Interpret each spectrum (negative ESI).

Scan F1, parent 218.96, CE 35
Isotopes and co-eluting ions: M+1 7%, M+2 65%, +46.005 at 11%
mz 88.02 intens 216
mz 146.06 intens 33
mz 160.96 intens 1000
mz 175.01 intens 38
Reads as inorganic or metal-containing ion. Confidence 0.80. It comes off at 15.0 min.

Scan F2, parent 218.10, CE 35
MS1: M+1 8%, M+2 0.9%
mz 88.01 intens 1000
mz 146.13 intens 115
Best ion formula, uncertain: C9H16NO5-. It comes off at 15.0 min.

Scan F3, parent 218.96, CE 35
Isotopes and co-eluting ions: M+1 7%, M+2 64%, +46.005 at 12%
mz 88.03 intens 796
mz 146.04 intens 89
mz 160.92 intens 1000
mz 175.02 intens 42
Best ion formula, uncertain: C8H5Cl2O3-. A better scan would help confirm this. It comes off at 15.1 min.

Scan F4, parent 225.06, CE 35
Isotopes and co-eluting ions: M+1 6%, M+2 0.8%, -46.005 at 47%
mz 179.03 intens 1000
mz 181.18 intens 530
Best ion formula, uncertain: C7H13O8-. This ion alone may not settle the call. It comes off at 15.1 min.

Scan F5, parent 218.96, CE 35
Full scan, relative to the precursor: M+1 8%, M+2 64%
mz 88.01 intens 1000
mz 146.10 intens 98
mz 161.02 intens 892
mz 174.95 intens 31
Best ion formula, uncertain: C8H5Cl2O3-. A better scan would help confirm this. It comes off at 15.1 min.

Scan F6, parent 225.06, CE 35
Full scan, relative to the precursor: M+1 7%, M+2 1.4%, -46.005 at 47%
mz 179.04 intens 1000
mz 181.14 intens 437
Best ion formula, uncertain: C7H13O8-. This ion alone may not settle the call. It comes off at 15.1 min.

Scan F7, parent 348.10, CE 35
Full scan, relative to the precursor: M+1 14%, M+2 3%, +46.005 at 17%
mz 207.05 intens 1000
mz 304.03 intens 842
[M-H]- of C16H19N3O4S; a weak lead is Ampicillin, CC1(C)SC2C(NC(=O)C(N)c3ccccc3)C(=O)N2C1C(=O)O or something close to it. A better scan would help confirm this. Confidence 0.54. It comes off at 15.1 min.
Ranked candidates for C16H19N3O4S [M-H]-: 0.54 Ampicillin, CC1(C)SC2C(NC(=O)C(N)c3ccccc3)C(=O)N2C1C(=O)O; 0.03 Penicillin T, CC1(C)SC2C(NC(=O)Cc3ccc(N)cc3)C(=O)N2C1C(=O)O; 0.43 something else

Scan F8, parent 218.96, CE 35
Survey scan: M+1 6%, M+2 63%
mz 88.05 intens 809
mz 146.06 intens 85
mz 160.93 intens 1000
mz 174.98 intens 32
Best ion formula, uncertain: C8H5Cl2O3-. A better scan would help confirm this. It comes off at 15.1 min.

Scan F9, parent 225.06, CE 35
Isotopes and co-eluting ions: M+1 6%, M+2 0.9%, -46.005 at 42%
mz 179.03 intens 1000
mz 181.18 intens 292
Best ion formula, uncertain: C7H13O8-. This ion alone may not settle the call. It comes off at 15.1 min.

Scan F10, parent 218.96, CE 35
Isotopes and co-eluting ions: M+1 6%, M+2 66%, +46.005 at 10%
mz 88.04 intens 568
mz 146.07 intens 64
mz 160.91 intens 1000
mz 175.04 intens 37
Best ion formula, uncertain: C8H5Cl2O3-. A better scan would help confirm this. It comes off at 15.1 min.

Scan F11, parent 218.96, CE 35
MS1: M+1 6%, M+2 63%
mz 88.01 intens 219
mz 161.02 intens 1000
Best ion formula, uncertain: C8H5Cl2O3-. A better scan would help confirm this. It comes off at 15.2 min.

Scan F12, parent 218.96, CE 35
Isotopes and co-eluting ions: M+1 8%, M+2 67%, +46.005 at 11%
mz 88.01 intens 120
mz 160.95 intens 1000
The ion is C8H5Cl2O3-. A better scan would help confirm this. It comes off at 15.2 min.

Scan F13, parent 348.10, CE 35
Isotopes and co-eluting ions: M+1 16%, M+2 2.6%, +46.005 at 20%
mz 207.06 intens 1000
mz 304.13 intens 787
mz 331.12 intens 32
[M-H]- of C16H19N3O4S; probably Ampicillin, CC1(C)SC2C(NC(=O)C(N)c3ccccc3)C(=O)N2C1C(=O)O or a near isomer. A better scan would help confirm this. Confidence 0.75. It comes off at 15.3 min.
Ranked candidates for C16H19N3O4S [M-H]-: 0.16 Ampicillin, CC1(C)SC2C(NC(=O)C(N)c3ccccc3)C(=O)N2C1C(=O)O; 0.84 something else

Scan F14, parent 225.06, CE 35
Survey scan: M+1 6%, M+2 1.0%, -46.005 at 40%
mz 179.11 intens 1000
Best ion formula, uncertain: C7H13O8-. This ion alone may not settle the call. It comes off at 15.3 min.

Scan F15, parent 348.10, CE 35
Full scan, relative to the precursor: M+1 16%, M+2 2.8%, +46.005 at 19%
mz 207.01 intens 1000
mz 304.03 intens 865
[M-H]- of C16H19N3O4S; probably Ampicillin, CC1(C)SC2C(NC(=O)C(N)c3ccccc3)C(=O)N2C1C(=O)O or a near isomer. A better scan would help confirm this. Confidence 0.75. It comes off at 15.4 min.
Ranked candidates for C16H19N3O4S [M-H]-: 0.16 Ampicillin, CC1(C)SC2C(NC(=O)C(N)c3ccccc3)C(=O)N2C1C(=O)O; 0.84 something else

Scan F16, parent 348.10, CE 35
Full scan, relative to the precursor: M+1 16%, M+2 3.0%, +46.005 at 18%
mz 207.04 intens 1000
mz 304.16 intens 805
[M-H]- of C16H19N3O4S; probably Ampicillin, CC1(C)SC2C(NC(=O)C(N)c3ccccc3)C(=O)N2C1C(=O)O or a near isomer. A better scan would help confirm this. Confidence 0.75. It comes off at 15.4 min.
Ranked candidates for C16H19N3O4S [M-H]-: 0.16 Ampicillin, CC1(C)SC2C(NC(=O)C(N)c3ccccc3)C(=O)N2C1C(=O)O; 0.84 something else

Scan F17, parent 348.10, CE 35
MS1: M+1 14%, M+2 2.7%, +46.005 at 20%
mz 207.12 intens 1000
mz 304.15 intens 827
Best ion formula, uncertain: C16H18N3O4S-. A better scan would help confirm this. It comes off at 15.8 min.

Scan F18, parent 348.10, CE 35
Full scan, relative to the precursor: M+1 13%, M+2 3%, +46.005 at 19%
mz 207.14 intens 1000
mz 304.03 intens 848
Best ion formula, uncertain: C16H18N3O4S-. A better scan would help confirm this. It comes off at 15.9 min.

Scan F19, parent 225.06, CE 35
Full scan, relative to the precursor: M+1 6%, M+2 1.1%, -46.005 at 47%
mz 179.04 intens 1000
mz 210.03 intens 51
Best ion formula, uncertain: C7H13O8-. A better scan would help confirm this. It comes off at 15.9 min.

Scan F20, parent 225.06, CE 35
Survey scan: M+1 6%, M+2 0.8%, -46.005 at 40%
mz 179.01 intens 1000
Best ion formula, uncertain: C7H13O8-. A better scan would help confirm this. It comes off at 16.0 min.

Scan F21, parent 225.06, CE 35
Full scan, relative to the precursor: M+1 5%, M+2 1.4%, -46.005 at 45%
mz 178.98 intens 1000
Best ion formula, uncertain: C7H13O8-. A better scan would help confirm this. It comes off at 16.0 min.

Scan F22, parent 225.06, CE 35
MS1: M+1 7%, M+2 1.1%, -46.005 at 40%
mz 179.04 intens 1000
Best ion formula, uncertain: C7H13O8-. A better scan would help confirm this. It comes off at 16.1 min.

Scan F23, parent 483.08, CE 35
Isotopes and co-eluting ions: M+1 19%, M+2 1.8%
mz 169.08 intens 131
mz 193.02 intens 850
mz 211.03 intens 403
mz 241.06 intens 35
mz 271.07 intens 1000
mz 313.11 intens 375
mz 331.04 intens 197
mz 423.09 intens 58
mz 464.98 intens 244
The ion is C20H19O14-. A better scan would help confirm this. It comes off at 16.1 min.

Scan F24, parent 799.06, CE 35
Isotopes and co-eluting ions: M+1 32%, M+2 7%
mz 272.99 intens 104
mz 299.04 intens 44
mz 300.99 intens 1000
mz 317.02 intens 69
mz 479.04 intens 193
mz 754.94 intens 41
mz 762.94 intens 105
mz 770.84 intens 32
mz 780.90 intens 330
Best ion formula, uncertain: C34H23O23-. It comes off at 16.1 min.

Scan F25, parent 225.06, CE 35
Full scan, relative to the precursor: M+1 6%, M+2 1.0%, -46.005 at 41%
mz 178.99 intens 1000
Best ion formula, uncertain: C7H13O8-. A better scan would help confirm this. It comes off at 16.1 min.

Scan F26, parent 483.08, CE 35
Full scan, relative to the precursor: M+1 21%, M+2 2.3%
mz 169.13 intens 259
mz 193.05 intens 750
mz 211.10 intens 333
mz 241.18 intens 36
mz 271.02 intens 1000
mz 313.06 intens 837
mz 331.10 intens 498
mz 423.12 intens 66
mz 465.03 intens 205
[M-H]- of C20H20O14; a weak lead is O=C(OCC1OC(OC(=O)c2cc(O)c(O)c(O)c2)C(O)C(O)C1O)c1cc(O)c(O)c(O)c1 or something close to it. It comes off at 16.1 min.

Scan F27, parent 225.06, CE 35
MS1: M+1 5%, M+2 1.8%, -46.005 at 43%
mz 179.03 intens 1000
Best ion formula, uncertain: C7H13O8-. A better scan would help confirm this. It comes off at 16.2 min.

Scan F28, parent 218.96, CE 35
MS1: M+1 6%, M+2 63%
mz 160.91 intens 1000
The ion is C8H5Cl2O3-. A better scan would help confirm this. It comes off at 16.2 min.

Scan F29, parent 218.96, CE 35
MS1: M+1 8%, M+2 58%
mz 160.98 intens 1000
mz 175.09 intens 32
Reads as inorganic or metal-containing ion. Confidence 0.80. It comes off at 16.2 min.

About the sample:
Listed for the study as a whole: Jatropha curcas, blank sample
Mass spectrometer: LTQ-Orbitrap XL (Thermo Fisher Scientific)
Run details: organism: Jatropha curcas; tissue: fruit; dev stage: stage 1 (female flower-buds); isolate: KDRI2022_SE15_JC0001
Title: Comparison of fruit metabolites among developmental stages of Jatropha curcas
